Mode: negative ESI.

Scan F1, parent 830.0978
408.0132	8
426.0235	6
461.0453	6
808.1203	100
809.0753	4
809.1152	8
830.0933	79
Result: Composition C23H36N7NaO17P3S-; not identified further. This ion alone may not settle the call. Much of the strong signal is not assigned to this ion. Eluted at 7.2 min.

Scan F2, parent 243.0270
78.9589	100 [O3P-]
Result: Likely formula C6H13O8P ([M-H]-, ion C6H12O8P-). (p = 0.84). Eluted at 7.2 min.
Possible structures (probability): 9% beta-fucose 1-phosphate, CC1OC(OP(=O)(O)O)C(O)C(O)C1O as [M-H]-; 6% Sorbitol-6-phosphate, O=P(O)(O)OCC(O)C(O)C(O)C(O)CO as [M-H-H2O]-; 4% COC1C(COP(=O)(O)O)OC(O)C1O as [M-H]-; 4% COC1OC(COP(=O)(O)O)C(O)C1O as [M-H]-; 77% something else

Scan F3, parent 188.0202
56.9986	25 [C2HO2-]
72.0083	100 [C2H2NO2-]
100.0410	25 [C4H6NO2- loss of C2O4]
Result: Likely formula C6H7NO6 ([M-H]-, ion C6H6NO6-). (p = 0.78). Eluted at 7.2 min.
Possible structures for C6H7NO6 [M-H]- (probability): 6% 5-(carboxymethyl)-2-oxo-1,3-oxazolidine-4-carboxylic acid, O=C(O)CC1OC(=O)NC1C(=O)O; 5% azetidine-1,2,4-tricarboxylic acid, O=C(O)C1CC(C(=O)O)N1C(=O)O; 4% O=CC(=O)NC(CC(=O)O)C(=O)O (in silico); 85% something else

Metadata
Source: Homo sapiens
MS platform: ABI Sciex 6600 TripleTOF
Preparation in this study: Cells washed with PBS, extracted with cold methanol/acetonitrile (1:1), dried, redissolved in acetonitrile/water; HILIC (BEH Amide) with ammonium acetate/hydroxide and acetonitrile gradient; AB Sciex 6600 TripleTOF, positive and negative modes.
Strain: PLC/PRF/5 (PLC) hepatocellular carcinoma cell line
Genotype: circLARP2 knockout
Material: Cultured cells
Sample: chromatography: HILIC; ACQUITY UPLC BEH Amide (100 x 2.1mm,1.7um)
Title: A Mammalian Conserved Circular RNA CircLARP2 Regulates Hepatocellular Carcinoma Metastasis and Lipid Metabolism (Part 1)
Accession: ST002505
